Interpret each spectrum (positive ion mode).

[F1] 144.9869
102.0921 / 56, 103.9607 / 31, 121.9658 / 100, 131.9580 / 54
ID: Reads as inorganic or metal-containing ion. A better scan would help confirm this. (p = 0.77). Elutes at 8.3 min.

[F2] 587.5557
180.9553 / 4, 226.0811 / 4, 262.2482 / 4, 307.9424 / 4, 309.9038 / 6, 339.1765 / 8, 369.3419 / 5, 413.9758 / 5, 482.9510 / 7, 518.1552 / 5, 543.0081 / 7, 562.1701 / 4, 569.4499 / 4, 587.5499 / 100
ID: The ion is C36H72N2NaO2+. This ion alone may not settle the call. Elutes at 8.0 min.

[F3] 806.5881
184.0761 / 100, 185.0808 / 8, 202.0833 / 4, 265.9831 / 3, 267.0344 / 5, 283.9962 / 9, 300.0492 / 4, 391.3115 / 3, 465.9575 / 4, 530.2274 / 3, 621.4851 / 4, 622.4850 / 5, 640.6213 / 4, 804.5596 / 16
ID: Best ion formula, uncertain: C45H86KNO6P+. This ion alone may not settle the call. (p = 0.72). Elutes at 8.3 min.

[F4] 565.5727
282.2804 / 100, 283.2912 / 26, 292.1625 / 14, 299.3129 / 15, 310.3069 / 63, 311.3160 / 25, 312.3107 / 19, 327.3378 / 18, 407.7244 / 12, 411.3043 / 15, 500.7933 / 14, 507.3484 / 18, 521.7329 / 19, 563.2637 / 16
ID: The ion is C36H73N2O2+. A better scan would help confirm this. Elutes at 7.6 min.

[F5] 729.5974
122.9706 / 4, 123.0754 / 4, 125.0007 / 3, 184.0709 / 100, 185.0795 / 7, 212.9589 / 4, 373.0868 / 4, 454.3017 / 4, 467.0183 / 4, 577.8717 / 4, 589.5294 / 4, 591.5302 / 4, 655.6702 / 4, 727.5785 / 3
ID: The ion is C41H82N2O6P+. Much of the strong signal is not assigned to this ion. Elutes at 7.6 min.

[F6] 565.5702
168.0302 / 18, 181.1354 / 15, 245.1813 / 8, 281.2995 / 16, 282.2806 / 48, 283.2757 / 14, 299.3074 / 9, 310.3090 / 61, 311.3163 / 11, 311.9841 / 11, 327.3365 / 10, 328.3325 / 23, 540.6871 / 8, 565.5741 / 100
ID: Best ion formula, uncertain: C36H73N2O2+. (p = 0.59). Elutes at 7.7 min.
Candidates for C36H72N2O2 [M+H]+, with the chance of each: N-[2-(hexadecanoylamino)ethyl]octadecanamide, CCCCCCCCCCCCCCCCCC(=O)NCCNC(=O)CCCCCCCCCCCCCCC (0.34) | N-[4-(hexadecanoylamino)butyl]hexadecanamide, CCCCCCCCCCCCCCCC(=O)NCCCCNC(=O)CCCCCCCCCCCCCCC (0.06) | not listed (0.60)
Peak assignments: m/z 181.1354 C10H17N2O+ | m/z 281.2995 C18H37N2+ | m/z 282.2806 C18H36NO+ | m/z 283.2757 C17H35N2O+ | m/z 299.3074 C18H39N2O+ | m/z 310.3090 C20H40NO+ | m/z 327.3365 C20H43N2O+ | m/z 565.5741 C36H73N2O2+ (precursor)

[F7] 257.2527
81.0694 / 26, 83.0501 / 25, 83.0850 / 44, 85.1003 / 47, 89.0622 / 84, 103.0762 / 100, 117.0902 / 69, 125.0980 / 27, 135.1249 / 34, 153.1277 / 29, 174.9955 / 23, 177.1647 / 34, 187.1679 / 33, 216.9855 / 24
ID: No confident formula. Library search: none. Elutes at 7.4 min.

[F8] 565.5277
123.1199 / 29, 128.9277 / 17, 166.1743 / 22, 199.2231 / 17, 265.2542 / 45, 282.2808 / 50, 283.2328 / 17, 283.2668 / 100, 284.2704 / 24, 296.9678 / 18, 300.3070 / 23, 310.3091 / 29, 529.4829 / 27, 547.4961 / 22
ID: Best ion formula, uncertain: C36H69O4+. A better scan would help confirm this. Much of the strong signal is not assigned to this ion. Elutes at 7.5 min.

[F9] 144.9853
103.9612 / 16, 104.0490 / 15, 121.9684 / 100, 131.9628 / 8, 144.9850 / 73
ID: Best ion formula, uncertain: C5H2N2NaS+. Much of the strong signal is not assigned to this ion. Elutes at 8.4 min.

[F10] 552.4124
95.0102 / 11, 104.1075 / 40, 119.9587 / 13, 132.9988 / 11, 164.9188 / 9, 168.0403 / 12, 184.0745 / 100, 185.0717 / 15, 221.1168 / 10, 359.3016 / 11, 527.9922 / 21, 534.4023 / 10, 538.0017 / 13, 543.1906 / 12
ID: A weak lead: LPC 20:0, C28H58NO7P, [M+H]+. A better scan would help confirm this. (p = 0.52). Elutes at 7.7 min.
Peak assignments: m/z 104.1075 C5H14NO+ | m/z 221.1168 C13H17O3+

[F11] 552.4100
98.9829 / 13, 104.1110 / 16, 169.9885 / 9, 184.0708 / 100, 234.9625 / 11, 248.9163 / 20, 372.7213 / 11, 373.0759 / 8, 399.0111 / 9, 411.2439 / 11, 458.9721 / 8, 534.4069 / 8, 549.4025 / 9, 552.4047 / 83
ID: Best ion formula, uncertain: C28H59NO7P+. Elutes at 7.8 min.

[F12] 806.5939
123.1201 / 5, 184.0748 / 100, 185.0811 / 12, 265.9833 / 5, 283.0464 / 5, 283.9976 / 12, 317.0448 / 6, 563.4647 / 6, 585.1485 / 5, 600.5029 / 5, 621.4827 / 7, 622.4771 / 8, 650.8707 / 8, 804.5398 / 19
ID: Best ion formula, uncertain: C45H86KNO6P+. This ion alone may not settle the call. (p = 0.81). Elutes at 8.2 min.

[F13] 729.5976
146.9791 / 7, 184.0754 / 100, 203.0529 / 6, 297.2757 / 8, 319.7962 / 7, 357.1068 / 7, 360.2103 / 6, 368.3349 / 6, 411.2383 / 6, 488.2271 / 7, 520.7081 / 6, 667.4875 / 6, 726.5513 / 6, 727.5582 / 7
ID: Likely formula C41H81N2O6P ([M+H]+, ion C41H82N2O6P+). Class: Sphingolipids. (p = 0.76). Elutes at 8.2 min.
Peak assignments: m/z 368.3349 C26H42N+

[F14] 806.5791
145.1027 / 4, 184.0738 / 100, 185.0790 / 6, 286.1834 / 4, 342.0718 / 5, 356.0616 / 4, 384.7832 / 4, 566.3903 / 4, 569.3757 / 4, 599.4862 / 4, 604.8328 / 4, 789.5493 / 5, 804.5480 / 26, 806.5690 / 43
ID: Best ion formula, uncertain: C46H81NO8P+. (p = 0.59). Elutes at 8.1 min.
Peak assignments: m/z 145.1027 C11H13+ | m/z 184.0738 C5H15NO4P+ | m/z 789.5493 C46H78O8P+ | m/z 806.5690 C46H81NO8P+ (precursor)

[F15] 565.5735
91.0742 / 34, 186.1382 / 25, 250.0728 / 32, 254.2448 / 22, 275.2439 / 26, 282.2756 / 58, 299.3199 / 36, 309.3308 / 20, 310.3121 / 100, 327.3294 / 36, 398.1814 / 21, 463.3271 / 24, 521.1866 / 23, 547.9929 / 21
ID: The ion is C36H73N2O2+. A better scan would help confirm this. Elutes at 7.5 min.

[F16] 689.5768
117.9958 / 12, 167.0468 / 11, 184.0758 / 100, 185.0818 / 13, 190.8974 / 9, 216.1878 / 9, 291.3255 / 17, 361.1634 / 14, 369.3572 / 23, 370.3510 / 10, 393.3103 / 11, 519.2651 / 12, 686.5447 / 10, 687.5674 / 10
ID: Ranked ion formulas (unconfirmed): C38H77N2O8+, score 0.12. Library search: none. Elutes at 8.2 min.

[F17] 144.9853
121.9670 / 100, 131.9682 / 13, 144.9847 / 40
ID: Best ion formula, uncertain: C5H2N2NaS+. A better scan would help confirm this. Much of the strong signal is not assigned to this ion. Elutes at 8.5 min.

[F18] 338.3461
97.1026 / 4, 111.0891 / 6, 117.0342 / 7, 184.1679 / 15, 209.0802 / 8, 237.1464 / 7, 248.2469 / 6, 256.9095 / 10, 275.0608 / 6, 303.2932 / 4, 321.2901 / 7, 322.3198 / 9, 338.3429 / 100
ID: Best ion formula, uncertain: C22H44NO+. A better scan would help confirm this. Elutes at 8.3 min.

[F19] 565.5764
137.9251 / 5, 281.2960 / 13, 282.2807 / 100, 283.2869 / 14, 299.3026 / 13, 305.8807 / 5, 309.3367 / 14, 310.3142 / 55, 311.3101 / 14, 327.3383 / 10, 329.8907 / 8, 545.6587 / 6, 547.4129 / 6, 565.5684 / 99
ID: Tentatively N-[2-(hexadecanoylamino)ethyl]octadecanamide, CCCCCCCCCCCCCCCCCC(=O)NCCNC(=O)CCCCCCCCCCCCCCC or a related isomer (C36H72N2O2, [M+H]+). A better scan would help confirm this. (p = 0.63). Elutes at 7.9 min.
Candidates for C36H72N2O2 [M+H]+, with the chance of each: N-[2-(hexadecanoylamino)ethyl]octadecanamide, CCCCCCCCCCCCCCCCCC(=O)NCCNC(=O)CCCCCCCCCCCCCCC (0.63) | not listed (0.37)
Peak assignments: m/z 281.2960 C18H37N2+ | m/z 282.2807 C18H36NO+ | m/z 310.3142 C20H40NO+ | m/z 311.3101 C19H39N2O+ | m/z 327.3383 C20H43N2O+ | m/z 565.5684 C36H73N2O2+ (precursor)

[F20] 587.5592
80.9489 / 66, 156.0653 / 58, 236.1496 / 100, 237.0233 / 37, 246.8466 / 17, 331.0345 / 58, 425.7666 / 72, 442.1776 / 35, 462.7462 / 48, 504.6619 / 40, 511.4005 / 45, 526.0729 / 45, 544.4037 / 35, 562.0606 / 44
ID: Best ion formula, uncertain: C36H72N2NaO2+. This ion alone may not settle the call. Elutes at 7.7 min.

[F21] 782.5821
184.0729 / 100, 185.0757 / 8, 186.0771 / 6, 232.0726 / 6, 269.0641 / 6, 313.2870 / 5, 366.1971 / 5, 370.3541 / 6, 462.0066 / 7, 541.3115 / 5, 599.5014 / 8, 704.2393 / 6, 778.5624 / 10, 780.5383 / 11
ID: A weak lead: PC 36:4, C44H80NO8P, [M+H]+. (p = 0.64). Elutes at 7.7 min.
Peak assignments: m/z 184.0729 C5H15NO4P+ | m/z 232.0726 C9H15NO4P+ | m/z 313.2870 C23H37+

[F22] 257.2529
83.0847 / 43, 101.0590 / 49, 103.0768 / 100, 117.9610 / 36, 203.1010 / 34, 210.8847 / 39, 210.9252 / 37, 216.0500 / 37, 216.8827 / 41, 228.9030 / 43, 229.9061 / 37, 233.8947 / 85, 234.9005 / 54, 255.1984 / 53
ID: No confident formula. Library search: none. Elutes at 7.4 min.

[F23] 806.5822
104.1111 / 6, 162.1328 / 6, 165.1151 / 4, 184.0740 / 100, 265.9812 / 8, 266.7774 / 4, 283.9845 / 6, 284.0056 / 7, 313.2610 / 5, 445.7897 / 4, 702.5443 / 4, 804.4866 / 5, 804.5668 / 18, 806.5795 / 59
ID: A weak lead: PC 38:6, C46H80NO8P, [M+H]+. A better scan would help confirm this. (p = 0.66). Elutes at 8.2 min.
Peak assignments: m/z 184.0740 C5H15NO4P+ | m/z 806.5795 C46H81NO8P+ (precursor)

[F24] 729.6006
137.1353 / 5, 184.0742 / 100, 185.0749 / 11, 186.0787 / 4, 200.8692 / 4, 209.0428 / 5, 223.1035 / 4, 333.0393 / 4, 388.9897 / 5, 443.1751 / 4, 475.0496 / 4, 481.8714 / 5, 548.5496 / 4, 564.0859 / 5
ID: [M+H]+ of SM 36:2;O2, C41H81N2O6P. A better scan would help confirm this. (p = 0.92). Elutes at 7.6 min.
Peak assignments: m/z 184.0742 C5H15NO4P+

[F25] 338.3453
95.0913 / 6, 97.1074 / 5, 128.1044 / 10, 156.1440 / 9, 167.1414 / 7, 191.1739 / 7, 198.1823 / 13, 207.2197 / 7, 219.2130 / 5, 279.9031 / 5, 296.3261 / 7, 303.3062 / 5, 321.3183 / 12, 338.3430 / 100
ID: Best ion formula, uncertain: C22H44NO+. A better scan would help confirm this. Elutes at 8.2 min.

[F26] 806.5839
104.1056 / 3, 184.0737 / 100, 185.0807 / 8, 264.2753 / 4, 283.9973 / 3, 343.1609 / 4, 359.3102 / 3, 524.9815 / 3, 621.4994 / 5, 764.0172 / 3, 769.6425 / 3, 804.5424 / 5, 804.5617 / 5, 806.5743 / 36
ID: Best ion formula, uncertain: C46H81NO8P+. A better scan would help confirm this. (p = 0.76). Elutes at 8.3 min.
Peak assignments: m/z 184.0737 C5H15NO4P+ | m/z 185.0807 C9H13O4+ | m/z 806.5743 C46H81NO8P+ (precursor)

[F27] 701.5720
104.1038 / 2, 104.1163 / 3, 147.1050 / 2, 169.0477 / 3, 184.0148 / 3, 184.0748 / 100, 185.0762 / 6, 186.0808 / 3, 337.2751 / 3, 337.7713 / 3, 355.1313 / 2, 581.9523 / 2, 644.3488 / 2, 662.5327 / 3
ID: A weak lead: SM 34:2;O2, C39H77N2O6P, [M+H]+. A better scan would help confirm this. (p = 0.68). Elutes at 7.8 min.

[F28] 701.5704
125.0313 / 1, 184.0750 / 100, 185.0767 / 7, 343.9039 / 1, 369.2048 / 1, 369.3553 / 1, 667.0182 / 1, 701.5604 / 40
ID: Likely the lipid SM 34:2;O2 (C39H77N2O6P, [M+H]+). A better scan would help confirm this. (p = 0.80). Elutes at 7.2 min.

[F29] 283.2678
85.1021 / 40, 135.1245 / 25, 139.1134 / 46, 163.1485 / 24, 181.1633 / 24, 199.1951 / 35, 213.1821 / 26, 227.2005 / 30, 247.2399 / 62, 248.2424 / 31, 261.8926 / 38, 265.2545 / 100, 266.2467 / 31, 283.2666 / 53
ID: Best ion formula, uncertain: C18H35O2+. A better scan would help confirm this. Much of the strong signal is not assigned to this ion. Elutes at 7.5 min.

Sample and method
Organism: Homo sapiens
Mass spectrometer: maXis
Study design: Cultures of human cells and their media were analysed by LC-MS on a maXis instrument.
Preparation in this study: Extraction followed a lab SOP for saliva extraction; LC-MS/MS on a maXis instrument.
Material: cell culture
Method: maXis
Study: Human cell cultures
Keywords: cell cultures, media
